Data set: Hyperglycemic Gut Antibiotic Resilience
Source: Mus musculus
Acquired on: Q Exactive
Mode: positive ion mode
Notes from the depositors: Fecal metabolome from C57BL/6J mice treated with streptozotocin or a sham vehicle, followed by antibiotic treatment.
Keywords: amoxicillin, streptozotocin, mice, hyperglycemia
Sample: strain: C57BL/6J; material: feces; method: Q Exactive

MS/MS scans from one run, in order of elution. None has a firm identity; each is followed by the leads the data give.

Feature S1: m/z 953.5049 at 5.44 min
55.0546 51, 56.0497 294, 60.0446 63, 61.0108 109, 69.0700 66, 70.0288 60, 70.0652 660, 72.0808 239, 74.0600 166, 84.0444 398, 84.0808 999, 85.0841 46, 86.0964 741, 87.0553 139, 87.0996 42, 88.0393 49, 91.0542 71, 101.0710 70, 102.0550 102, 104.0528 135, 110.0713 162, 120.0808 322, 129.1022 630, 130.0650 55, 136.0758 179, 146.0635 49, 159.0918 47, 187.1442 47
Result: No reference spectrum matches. No formula scored well. Fragments with one fitting formula: 130.0650 C9H8N+, 110.0713 C5H8N3+, 102.0550 C4H8NO2+, 101.0710 C4H9N2O+, 91.0542 C7H7+, 87.0553 C3H7N2O+, 86.0964 C5H12N+, 84.0808 C5H10N+, 84.0444 C4H6NO+, 74.0600 C3H8NO+, 72.0808 C4H10N+, 70.0652 C4H8N+, 70.0288 C3H4NO+, 69.0700 C5H9+, 60.0446 C2H6NO+, 56.0497 C3H6N+, 55.0546 C4H7+.

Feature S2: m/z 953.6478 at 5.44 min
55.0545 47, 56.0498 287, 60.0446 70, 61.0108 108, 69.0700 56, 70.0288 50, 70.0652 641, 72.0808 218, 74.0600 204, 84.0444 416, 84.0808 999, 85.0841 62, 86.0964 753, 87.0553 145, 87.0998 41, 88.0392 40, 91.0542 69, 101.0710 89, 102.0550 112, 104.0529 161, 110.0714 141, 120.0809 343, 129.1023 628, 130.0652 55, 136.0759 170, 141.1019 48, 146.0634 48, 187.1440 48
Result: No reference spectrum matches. No formula scored well. Fragments with one fitting formula: 130.0652 C9H8N+, 102.0550 C4H8NO2+, 101.0710 C4H9N2O+, 91.0542 C7H7+, 87.0553 C3H7N2O+, 86.0964 C5H12N+, 84.0808 C5H10N+, 84.0444 C4H6NO+, 74.0600 C3H8NO+, 72.0808 C4H10N+, 70.0652 C4H8N+, 69.0700 C5H9+, 60.0446 C2H6NO+, 56.0498 C3H6N+.

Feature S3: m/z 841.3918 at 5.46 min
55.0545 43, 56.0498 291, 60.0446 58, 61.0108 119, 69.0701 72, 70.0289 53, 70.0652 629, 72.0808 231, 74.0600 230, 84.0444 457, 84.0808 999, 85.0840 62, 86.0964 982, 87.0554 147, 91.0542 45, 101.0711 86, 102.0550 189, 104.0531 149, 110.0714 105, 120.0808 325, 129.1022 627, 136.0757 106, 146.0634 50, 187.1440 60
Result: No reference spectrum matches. No formula scored well. Fragments with one fitting formula: 110.0714 C5H8N3+, 102.0550 C4H8NO2+, 101.0711 C4H9N2O+, 87.0554 C3H7N2O+, 86.0964 C5H12N+, 84.0808 C5H10N+, 84.0444 C4H6NO+, 74.0600 C3H8NO+, 72.0808 C4H10N+, 70.0652 C4H8N+, 70.0289 C3H4NO+, 69.0701 C5H9+, 60.0446 C2H6NO+, 56.0498 C3H6N+.

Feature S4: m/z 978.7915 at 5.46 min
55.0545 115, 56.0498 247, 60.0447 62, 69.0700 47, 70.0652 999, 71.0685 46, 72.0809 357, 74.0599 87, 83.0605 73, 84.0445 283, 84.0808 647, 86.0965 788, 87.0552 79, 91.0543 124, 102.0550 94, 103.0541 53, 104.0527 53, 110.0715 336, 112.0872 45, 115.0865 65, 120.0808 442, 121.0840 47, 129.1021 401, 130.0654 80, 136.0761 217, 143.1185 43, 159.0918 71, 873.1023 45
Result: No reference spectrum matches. No formula scored well. Fragments with one fitting formula: 159.0918 C10H11N2+, 130.0654 C9H8N+, 115.0865 C5H11N2O+, 103.0541 C8H7+, 102.0550 C4H8NO2+, 91.0543 C7H7+, 87.0552 C3H7N2O+, 86.0965 C5H12N+, 84.0808 C5H10N+, 84.0445 C4H6NO+, 83.0605 C4H7N2+, 74.0599 C3H8NO+, 72.0809 C4H10N+, 70.0652 C4H8N+, 60.0447 C2H6NO+, 56.0498 C3H6N+, 55.0545 C4H7+.

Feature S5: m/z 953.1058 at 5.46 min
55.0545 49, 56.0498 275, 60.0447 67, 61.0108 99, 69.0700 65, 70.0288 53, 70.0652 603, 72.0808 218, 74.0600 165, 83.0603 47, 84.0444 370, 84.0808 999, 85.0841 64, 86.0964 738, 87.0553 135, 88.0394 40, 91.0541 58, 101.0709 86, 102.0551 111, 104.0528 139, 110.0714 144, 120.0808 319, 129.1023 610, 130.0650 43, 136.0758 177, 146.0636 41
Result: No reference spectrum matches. No formula scored well. Fragments with one fitting formula: 102.0551 C4H8NO2+, 101.0709 C4H9N2O+, 91.0541 C7H7+, 87.0553 C3H7N2O+, 86.0964 C5H12N+, 84.0808 C5H10N+, 84.0444 C4H6NO+, 74.0600 C3H8NO+, 72.0808 C4H10N+, 70.0652 C4H8N+, 70.0288 C3H4NO+, 69.0700 C5H9+, 60.0447 C2H6NO+, 56.0498 C3H6N+.

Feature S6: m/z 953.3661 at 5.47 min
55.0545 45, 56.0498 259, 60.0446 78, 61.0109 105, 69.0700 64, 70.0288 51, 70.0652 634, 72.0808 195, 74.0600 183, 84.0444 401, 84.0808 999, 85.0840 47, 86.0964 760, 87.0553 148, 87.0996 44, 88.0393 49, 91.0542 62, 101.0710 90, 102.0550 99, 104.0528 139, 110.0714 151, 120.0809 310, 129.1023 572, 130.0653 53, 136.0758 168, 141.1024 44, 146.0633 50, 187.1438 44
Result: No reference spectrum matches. No formula scored well. Fragments with one fitting formula: 130.0653 C9H8N+, 102.0550 C4H8NO2+, 101.0710 C4H9N2O+, 91.0542 C7H7+, 87.0553 C3H7N2O+, 86.0964 C5H12N+, 84.0808 C5H10N+, 84.0444 C4H6NO+, 74.0600 C3H8NO+, 72.0808 C4H10N+, 70.0652 C4H8N+, 70.0288 C3H4NO+, 69.0700 C5H9+, 60.0446 C2H6NO+, 56.0498 C3H6N+.

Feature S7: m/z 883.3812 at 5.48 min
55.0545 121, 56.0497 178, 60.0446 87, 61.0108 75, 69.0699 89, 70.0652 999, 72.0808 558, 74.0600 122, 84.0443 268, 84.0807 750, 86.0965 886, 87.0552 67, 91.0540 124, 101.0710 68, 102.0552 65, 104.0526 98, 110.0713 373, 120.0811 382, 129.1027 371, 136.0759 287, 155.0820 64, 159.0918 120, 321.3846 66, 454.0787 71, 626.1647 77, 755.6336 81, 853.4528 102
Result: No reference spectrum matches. No formula scored well. Fragments with one fitting formula: 159.0918 C10H11N2+, 110.0713 C5H8N3+, 102.0552 C4H8NO2+, 101.0710 C4H9N2O+, 91.0540 C7H7+, 87.0552 C3H7N2O+, 86.0965 C5H12N+, 84.0807 C5H10N+, 84.0443 C4H6NO+, 74.0600 C3H8NO+, 72.0808 C4H10N+, 70.0652 C4H8N+, 69.0699 C5H9+, 60.0446 C2H6NO+, 56.0497 C3H6N+, 55.0545 C4H7+.

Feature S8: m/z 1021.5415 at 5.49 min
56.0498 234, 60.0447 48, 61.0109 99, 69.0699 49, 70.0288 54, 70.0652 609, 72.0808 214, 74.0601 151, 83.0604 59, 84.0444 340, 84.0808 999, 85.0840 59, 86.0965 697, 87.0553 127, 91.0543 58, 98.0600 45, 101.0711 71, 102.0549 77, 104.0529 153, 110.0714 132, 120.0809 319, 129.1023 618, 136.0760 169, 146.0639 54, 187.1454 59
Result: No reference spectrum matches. No formula scored well. Fragments with one fitting formula: 102.0549 C4H8NO2+, 101.0711 C4H9N2O+, 91.0543 C7H7+, 87.0553 C3H7N2O+, 86.0965 C5H12N+, 84.0808 C5H10N+, 84.0444 C4H6NO+, 83.0604 C4H7N2+, 74.0601 C3H8NO+, 72.0808 C4H10N+, 70.0652 C4H8N+, 70.0288 C3H4NO+, 56.0498 C3H6N+.

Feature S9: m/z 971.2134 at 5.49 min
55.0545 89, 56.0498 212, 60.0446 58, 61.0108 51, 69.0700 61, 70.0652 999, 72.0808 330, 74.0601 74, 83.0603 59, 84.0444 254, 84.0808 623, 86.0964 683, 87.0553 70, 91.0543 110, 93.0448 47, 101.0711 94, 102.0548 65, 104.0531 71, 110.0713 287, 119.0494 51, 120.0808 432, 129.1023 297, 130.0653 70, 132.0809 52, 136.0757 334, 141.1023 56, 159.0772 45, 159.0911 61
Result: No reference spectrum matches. No formula scored well. Fragments with one fitting formula: 159.0911 C10H11N2+, 141.1023 C7H13N2O+, 132.0809 C9H10N+, 130.0653 C9H8N+, 110.0713 C5H8N3+, 102.0548 C4H8NO2+, 101.0711 C4H9N2O+, 91.0543 C7H7+, 87.0553 C3H7N2O+, 86.0964 C5H12N+, 84.0808 C5H10N+, 84.0444 C4H6NO+, 83.0603 C4H7N2+, 74.0601 C3H8NO+, 72.0808 C4H10N+, 70.0652 C4H8N+, 69.0700 C5H9+, 60.0446 C2H6NO+, 56.0498 C3H6N+, 55.0545 C4H7+.

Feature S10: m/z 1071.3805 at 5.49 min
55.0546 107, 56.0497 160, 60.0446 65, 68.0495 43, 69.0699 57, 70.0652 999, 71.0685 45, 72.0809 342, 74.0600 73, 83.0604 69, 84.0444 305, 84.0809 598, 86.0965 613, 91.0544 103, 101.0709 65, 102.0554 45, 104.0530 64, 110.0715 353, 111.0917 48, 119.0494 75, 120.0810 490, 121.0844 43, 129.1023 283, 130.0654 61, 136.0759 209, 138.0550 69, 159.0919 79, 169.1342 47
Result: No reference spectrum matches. No formula scored well. Fragments with one fitting formula: 159.0919 C10H11N2+, 138.0550 C7H8NO2+, 130.0654 C9H8N+, 101.0709 C4H9N2O+, 91.0544 C7H7+, 86.0965 C5H12N+, 84.0809 C5H10N+, 84.0444 C4H6NO+, 83.0604 C4H7N2+, 74.0600 C3H8NO+, 72.0809 C4H10N+, 70.0652 C4H8N+, 69.0699 C5H9+, 60.0446 C2H6NO+, 56.0497 C3H6N+, 55.0546 C4H7+.

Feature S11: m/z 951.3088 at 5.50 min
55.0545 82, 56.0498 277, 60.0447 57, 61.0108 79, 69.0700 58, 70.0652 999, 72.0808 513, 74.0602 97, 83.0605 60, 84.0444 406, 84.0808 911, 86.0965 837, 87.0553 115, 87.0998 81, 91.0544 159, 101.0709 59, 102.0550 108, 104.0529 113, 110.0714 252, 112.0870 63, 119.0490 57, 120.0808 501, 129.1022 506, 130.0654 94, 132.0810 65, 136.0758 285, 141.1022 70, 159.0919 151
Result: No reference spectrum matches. No formula scored well. Fragments with one fitting formula: 159.0919 C10H11N2+, 132.0810 C9H10N+, 130.0654 C9H8N+, 112.0870 C5H10N3+, 102.0550 C4H8NO2+, 101.0709 C4H9N2O+, 91.0544 C7H7+, 87.0553 C3H7N2O+, 86.0965 C5H12N+, 84.0808 C5H10N+, 84.0444 C4H6NO+, 83.0605 C4H7N2+, 74.0602 C3H8NO+, 72.0808 C4H10N+, 70.0652 C4H8N+, 69.0700 C5H9+, 60.0447 C2H6NO+, 56.0498 C3H6N+, 55.0545 C4H7+.

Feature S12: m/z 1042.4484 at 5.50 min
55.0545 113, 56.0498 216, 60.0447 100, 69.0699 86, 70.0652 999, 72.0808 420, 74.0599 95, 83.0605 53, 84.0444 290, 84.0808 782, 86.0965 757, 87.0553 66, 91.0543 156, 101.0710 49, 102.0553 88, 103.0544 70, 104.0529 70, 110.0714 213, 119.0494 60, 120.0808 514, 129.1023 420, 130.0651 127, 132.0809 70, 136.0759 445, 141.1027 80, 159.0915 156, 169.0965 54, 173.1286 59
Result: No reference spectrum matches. No formula scored well. Fragments with one fitting formula: 159.0915 C10H11N2+, 141.1027 C7H13N2O+, 132.0809 C9H10N+, 130.0651 C9H8N+, 110.0714 C5H8N3+, 103.0544 C8H7+, 102.0553 C4H8NO2+, 91.0543 C7H7+, 87.0553 C3H7N2O+, 86.0965 C5H12N+, 84.0808 C5H10N+, 84.0444 C4H6NO+, 83.0605 C4H7N2+, 74.0599 C3H8NO+, 72.0808 C4H10N+, 70.0652 C4H8N+, 69.0699 C5H9+, 60.0447 C2H6NO+, 56.0498 C3H6N+, 55.0545 C4H7+.

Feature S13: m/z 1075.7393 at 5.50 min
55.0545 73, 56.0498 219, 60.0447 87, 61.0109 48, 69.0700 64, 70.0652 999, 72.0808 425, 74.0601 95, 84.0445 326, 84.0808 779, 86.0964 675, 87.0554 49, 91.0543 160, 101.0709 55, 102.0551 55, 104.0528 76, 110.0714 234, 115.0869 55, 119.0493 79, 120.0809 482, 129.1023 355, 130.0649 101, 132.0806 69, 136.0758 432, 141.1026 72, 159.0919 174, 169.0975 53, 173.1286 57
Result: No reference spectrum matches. No formula scored well. Fragments with one fitting formula: 173.1286 C8H17N2O2+, 159.0919 C10H11N2+, 141.1026 C7H13N2O+, 132.0806 C9H10N+, 130.0649 C9H8N+, 115.0869 C5H11N2O+, 110.0714 C5H8N3+, 102.0551 C4H8NO2+, 101.0709 C4H9N2O+, 91.0543 C7H7+, 86.0964 C5H12N+, 84.0808 C5H10N+, 84.0445 C4H6NO+, 74.0601 C3H8NO+, 72.0808 C4H10N+, 70.0652 C4H8N+, 69.0700 C5H9+, 60.0447 C2H6NO+, 56.0498 C3H6N+, 55.0545 C4H7+.

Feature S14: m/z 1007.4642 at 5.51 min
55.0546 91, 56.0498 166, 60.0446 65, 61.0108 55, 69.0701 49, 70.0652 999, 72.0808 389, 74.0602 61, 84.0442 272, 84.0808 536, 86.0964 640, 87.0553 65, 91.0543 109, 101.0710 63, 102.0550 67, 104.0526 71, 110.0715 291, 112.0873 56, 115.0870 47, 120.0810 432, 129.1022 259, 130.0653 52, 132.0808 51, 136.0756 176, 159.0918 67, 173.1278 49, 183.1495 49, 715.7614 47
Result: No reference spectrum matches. No formula scored well. Fragments with one fitting formula: 159.0918 C10H11N2+, 132.0808 C9H10N+, 130.0653 C9H8N+, 102.0550 C4H8NO2+, 101.0710 C4H9N2O+, 91.0543 C7H7+, 87.0553 C3H7N2O+, 86.0964 C5H12N+, 84.0808 C5H10N+, 84.0442 C4H6NO+, 74.0602 C3H8NO+, 72.0808 C4H10N+, 70.0652 C4H8N+, 60.0446 C2H6NO+, 56.0498 C3H6N+, 55.0546 C4H7+.

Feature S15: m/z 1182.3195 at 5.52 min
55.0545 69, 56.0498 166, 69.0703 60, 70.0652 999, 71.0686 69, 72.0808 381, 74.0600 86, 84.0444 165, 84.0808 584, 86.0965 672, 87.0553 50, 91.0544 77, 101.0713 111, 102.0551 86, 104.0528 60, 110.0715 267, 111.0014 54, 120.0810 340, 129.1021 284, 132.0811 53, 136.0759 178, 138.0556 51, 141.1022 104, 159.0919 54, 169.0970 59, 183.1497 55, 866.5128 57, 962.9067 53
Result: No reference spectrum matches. No formula scored well. Fragments with one fitting formula: 159.0919 C10H11N2+, 138.0556 C7H8NO2+, 132.0811 C9H10N+, 102.0551 C4H8NO2+, 101.0713 C4H9N2O+, 91.0544 C7H7+, 87.0553 C3H7N2O+, 86.0965 C5H12N+, 84.0808 C5H10N+, 84.0444 C4H6NO+, 74.0600 C3H8NO+, 72.0808 C4H10N+, 70.0652 C4H8N+, 69.0703 C5H9+, 56.0498 C3H6N+, 55.0545 C4H7+.

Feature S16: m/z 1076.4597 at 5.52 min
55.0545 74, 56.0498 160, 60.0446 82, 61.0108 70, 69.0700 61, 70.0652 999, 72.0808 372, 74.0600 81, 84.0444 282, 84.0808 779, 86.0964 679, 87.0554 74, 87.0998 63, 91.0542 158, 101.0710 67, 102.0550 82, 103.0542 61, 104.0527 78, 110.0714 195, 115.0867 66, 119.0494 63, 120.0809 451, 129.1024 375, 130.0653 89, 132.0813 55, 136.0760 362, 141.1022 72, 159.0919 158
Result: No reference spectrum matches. No formula scored well. Fragments with one fitting formula: 159.0919 C10H11N2+, 132.0813 C9H10N+, 130.0653 C9H8N+, 115.0867 C5H11N2O+, 110.0714 C5H8N3+, 103.0542 C8H7+, 102.0550 C4H8NO2+, 101.0710 C4H9N2O+, 91.0542 C7H7+, 87.0554 C3H7N2O+, 86.0964 C5H12N+, 84.0808 C5H10N+, 84.0444 C4H6NO+, 74.0600 C3H8NO+, 72.0808 C4H10N+, 70.0652 C4H8N+, 69.0700 C5H9+, 60.0446 C2H6NO+, 56.0498 C3H6N+, 55.0545 C4H7+.

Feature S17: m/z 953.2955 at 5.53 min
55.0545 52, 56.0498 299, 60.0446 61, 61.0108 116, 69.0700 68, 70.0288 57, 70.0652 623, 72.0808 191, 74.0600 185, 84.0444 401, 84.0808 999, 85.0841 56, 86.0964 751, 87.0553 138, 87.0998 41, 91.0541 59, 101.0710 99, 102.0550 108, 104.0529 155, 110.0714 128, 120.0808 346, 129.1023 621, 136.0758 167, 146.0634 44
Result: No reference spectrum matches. No formula scored well. Fragments with one fitting formula: 110.0714 C5H8N3+, 102.0550 C4H8NO2+, 101.0710 C4H9N2O+, 91.0541 C7H7+, 87.0553 C3H7N2O+, 86.0964 C5H12N+, 84.0808 C5H10N+, 84.0444 C4H6NO+, 74.0600 C3H8NO+, 72.0808 C4H10N+, 70.0652 C4H8N+, 70.0288 C3H4NO+, 69.0700 C5H9+, 60.0446 C2H6NO+, 56.0498 C3H6N+, 55.0545 C4H7+.

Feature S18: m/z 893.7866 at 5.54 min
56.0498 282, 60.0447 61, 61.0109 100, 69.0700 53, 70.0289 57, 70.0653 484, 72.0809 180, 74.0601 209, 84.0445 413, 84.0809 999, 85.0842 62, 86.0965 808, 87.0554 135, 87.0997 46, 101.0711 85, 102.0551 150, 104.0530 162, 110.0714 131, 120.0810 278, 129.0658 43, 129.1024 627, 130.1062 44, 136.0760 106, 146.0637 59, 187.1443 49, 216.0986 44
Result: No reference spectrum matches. No formula scored well. Fragments with one fitting formula: 102.0551 C4H8NO2+, 101.0711 C4H9N2O+, 87.0554 C3H7N2O+, 86.0965 C5H12N+, 84.0809 C5H10N+, 84.0445 C4H6NO+, 74.0601 C3H8NO+, 72.0809 C4H10N+, 70.0653 C4H8N+, 70.0289 C3H4NO+, 69.0700 C5H9+, 60.0447 C2H6NO+, 56.0498 C3H6N+.

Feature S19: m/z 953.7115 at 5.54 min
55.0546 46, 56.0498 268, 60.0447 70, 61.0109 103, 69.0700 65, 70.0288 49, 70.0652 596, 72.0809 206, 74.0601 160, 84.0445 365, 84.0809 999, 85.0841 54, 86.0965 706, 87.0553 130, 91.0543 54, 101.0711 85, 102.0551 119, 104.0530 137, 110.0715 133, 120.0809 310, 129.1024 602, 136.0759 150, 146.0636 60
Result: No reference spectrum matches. No formula scored well. Fragments with one fitting formula: 102.0551 C4H8NO2+, 101.0711 C4H9N2O+, 91.0543 C7H7+, 87.0553 C3H7N2O+, 86.0965 C5H12N+, 84.0809 C5H10N+, 84.0445 C4H6NO+, 74.0601 C3H8NO+, 72.0809 C4H10N+, 70.0652 C4H8N+, 69.0700 C5H9+, 60.0447 C2H6NO+, 56.0498 C3H6N+.
